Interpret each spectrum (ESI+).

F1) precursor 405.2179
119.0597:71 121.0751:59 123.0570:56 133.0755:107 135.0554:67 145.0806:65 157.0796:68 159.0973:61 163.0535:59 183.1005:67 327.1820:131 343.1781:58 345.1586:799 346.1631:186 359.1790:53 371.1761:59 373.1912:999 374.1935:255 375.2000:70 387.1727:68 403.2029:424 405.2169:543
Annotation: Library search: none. Tentative formulas, best first: C25H29N2O3+ 0.54. Top candidate: [M+H]+ of C25H28N2O3. Assuming C25H29N2O3+: peaks explained: 373.1912 C24H25N2O2+, 371.1761 C24H23N2O2+, 345.1586 C22H21N2O2+, 163.0535 C13H7+, 135.0554 C7H7N2O+, 119.0597 C7H7N2+. Neutral losses: CH4O to 373.1912. Elutes at 166 s.

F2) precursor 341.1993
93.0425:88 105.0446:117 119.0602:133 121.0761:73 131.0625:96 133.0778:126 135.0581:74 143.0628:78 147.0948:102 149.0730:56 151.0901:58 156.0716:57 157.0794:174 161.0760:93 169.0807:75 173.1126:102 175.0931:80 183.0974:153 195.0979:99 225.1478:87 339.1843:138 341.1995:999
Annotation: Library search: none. Formula: undetermined. Fragments with one fitting formula: 119.0602 C7H7N2+, 105.0446 C6H5N2+. Elutes at 178 s.

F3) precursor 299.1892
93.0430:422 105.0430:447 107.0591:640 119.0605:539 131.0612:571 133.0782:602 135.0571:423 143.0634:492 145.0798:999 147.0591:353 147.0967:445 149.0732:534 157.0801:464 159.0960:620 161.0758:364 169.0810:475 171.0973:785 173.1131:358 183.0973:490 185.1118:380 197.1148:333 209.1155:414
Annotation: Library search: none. Formula: undetermined. Elutes at 136 s.

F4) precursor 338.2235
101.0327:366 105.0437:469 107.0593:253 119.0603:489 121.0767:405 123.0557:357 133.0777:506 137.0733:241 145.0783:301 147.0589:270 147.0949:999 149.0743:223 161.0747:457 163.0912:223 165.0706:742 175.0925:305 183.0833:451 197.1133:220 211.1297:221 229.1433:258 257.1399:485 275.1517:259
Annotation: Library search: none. Formula: undetermined. Fragments with one fitting formula: 123.0557 C6H7N2O+, 119.0603 C7H7N2+. Elutes at 151 s.

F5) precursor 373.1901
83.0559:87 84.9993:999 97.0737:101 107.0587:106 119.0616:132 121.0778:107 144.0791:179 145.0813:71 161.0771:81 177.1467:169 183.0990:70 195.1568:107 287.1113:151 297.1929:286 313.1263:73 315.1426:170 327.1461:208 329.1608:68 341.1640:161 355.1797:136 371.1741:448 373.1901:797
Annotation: Best ion formula, uncertain: C24H25N2O2+. This scan alone may not settle the call. Much of the strong signal is not assigned to this ion. Elutes at 121 s.

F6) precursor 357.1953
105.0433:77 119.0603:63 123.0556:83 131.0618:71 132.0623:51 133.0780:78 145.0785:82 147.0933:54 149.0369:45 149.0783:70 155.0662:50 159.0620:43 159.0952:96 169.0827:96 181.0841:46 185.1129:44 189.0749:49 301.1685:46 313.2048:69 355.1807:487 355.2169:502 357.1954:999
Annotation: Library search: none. Formula: undetermined. Neutral losses: CO2 to 313.2048. Fragments with one fitting formula: 123.0556 C6H7N2O+, 119.0603 C7H7N2+. Elutes at 133 s.

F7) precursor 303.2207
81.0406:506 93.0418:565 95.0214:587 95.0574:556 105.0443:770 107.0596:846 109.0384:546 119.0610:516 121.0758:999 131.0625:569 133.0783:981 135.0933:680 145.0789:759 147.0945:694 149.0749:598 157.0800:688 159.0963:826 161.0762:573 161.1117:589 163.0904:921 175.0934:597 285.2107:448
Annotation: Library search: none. Formula: undetermined. Neutral losses: H2O to 285.2107. Elutes at 118 s.

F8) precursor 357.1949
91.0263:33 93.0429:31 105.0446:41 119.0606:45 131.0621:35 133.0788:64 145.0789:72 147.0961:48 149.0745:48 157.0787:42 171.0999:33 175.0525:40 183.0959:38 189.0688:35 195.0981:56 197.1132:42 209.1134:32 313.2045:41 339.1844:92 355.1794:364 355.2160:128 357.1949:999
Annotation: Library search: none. Formula: undetermined. Neutral losses: H2O to 339.1844, CO2 to 313.2045. Fragments with one fitting formula: 119.0606 C7H7N2+, 105.0446 C6H5N2+. Elutes at 180 s.

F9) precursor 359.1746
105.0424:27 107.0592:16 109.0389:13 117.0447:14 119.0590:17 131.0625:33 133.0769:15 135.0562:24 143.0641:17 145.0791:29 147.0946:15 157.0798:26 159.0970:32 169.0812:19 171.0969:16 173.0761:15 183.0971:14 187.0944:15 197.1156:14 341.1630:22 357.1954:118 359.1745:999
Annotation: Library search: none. Formula: undetermined. Neutral losses: H2O to 341.1630. Fragments with one fitting formula: 117.0447 C7H5N2+. Elutes at 176 s.

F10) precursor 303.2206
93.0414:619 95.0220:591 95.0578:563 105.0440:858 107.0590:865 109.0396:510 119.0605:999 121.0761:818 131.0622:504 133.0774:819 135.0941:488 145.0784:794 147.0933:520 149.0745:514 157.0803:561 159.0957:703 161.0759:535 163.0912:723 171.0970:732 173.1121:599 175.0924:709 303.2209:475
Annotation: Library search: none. Formula: undetermined. Elutes at 157 s.

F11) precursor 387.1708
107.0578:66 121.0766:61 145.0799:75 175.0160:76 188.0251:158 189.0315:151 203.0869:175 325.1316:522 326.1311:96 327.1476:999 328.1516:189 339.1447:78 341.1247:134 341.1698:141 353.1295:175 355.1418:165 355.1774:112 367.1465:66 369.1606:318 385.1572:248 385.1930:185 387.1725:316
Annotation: Reads as metal adduct ion. Elutes at 153 s.

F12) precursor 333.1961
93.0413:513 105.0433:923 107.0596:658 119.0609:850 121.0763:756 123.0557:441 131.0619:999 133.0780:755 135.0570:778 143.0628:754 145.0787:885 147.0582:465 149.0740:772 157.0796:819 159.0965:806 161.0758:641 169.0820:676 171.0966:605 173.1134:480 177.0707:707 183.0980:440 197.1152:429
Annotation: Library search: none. Formula: undetermined. Fragments with one fitting formula: 123.0557 C6H7N2O+, 119.0609 C7H7N2+. Elutes at 168 s.

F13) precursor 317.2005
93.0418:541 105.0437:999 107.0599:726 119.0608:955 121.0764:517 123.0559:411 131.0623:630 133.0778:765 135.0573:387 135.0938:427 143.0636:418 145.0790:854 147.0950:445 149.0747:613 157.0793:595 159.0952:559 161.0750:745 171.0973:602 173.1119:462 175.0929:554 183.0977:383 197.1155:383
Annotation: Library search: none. Formula: undetermined. Fragments with one fitting formula: 119.0608 C7H7N2+, 107.0599 C6H7N2+. Elutes at 136 s.

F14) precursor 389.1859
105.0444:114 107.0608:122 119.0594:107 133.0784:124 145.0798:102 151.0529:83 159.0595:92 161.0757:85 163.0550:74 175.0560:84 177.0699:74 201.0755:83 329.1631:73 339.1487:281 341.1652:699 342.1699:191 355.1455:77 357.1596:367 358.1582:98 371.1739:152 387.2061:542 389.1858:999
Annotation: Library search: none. Formula: undetermined. Neutral losses: H2O to 371.1739, CH4O to 357.1596, C2H4O2 to 329.1631. Fragments with one fitting formula: 107.0608 C6H7N2+, 105.0444 C6H5N2+. Elutes at 166 s.

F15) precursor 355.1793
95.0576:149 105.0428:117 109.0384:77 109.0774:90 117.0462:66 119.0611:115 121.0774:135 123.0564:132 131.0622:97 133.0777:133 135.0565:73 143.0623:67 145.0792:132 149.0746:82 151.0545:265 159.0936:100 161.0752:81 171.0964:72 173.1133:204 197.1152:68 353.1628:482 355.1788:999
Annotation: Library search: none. Formula: undetermined. Fragments with one fitting formula: 151.0545 C12H7+. Elutes at 175 s.

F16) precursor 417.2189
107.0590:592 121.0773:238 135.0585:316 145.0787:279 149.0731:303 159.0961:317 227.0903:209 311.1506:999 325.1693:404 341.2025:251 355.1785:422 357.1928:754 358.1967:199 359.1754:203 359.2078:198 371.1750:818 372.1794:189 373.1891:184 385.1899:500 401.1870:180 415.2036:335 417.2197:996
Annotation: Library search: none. Formula: undetermined. Neutral losses: C2H6O to 371.1750. Elutes at 173 s.

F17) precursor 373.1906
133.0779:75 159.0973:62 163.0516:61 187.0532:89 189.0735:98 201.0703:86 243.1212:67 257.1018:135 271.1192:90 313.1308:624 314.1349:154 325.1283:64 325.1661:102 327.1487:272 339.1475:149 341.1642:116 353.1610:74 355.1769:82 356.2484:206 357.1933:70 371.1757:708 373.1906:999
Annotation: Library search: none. Formula: undetermined. Neutral losses: CH4O to 341.1642, C2H6O to 327.1487. Elutes at 172 s.

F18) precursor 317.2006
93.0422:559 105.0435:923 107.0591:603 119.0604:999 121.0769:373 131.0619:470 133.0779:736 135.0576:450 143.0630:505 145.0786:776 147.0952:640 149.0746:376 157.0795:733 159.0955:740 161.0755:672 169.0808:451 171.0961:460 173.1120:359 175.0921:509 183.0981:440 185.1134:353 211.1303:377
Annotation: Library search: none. Formula: undetermined. Fragments with one fitting formula: 119.0604 C7H7N2+. Elutes at 157 s.

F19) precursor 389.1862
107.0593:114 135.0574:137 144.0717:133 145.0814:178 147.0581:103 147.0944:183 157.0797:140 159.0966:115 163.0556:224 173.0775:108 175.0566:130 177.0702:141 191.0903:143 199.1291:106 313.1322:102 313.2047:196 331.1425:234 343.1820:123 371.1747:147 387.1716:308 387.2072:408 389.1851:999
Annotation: Best ion formula, uncertain: C24H25N2O3+. This scan alone may not settle the call. Elutes at 127 s.

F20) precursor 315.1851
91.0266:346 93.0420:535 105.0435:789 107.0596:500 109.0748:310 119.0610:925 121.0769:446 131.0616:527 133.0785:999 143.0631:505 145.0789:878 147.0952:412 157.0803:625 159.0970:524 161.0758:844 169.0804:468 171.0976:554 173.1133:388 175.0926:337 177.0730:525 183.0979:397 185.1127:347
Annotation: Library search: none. Formula: undetermined. Fragments with one fitting formula: 119.0610 C7H7N2+. Elutes at 124 s.

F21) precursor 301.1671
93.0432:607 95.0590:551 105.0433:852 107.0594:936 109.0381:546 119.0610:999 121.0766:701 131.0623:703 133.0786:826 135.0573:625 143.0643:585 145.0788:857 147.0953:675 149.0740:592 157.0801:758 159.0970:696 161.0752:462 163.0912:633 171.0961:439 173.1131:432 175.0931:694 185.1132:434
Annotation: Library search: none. Formula: undetermined. Elutes at 144 s.

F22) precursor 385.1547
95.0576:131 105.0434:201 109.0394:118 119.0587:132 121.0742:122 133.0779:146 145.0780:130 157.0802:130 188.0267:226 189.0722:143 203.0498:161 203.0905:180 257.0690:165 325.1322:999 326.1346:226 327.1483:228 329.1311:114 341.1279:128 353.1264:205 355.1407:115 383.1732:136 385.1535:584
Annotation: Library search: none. Formula: undetermined. Neutral losses: C2H4O2 to 325.1322. Fragments with one fitting formula: 109.0394 C5H5N2O+. Elutes at 156 s.

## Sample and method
Organism or sample type: Sarcophyton glaucum
Acquired on: maXis
Preparation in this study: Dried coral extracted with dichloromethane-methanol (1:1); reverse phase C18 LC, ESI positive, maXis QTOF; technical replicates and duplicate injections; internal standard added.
Extract: dichloromethane-methanol (1:1)
Method: C18 reverse phase, ESI positive, maXis
Setting: Short Drop-Off, outer slope
Material: soft coral crude extract
Latitude and longitude as deposited: 7.26 N, 134.52 E
Strain: S. glaucum clade D
Project: Sarcophyton coral samples from Palau
Repository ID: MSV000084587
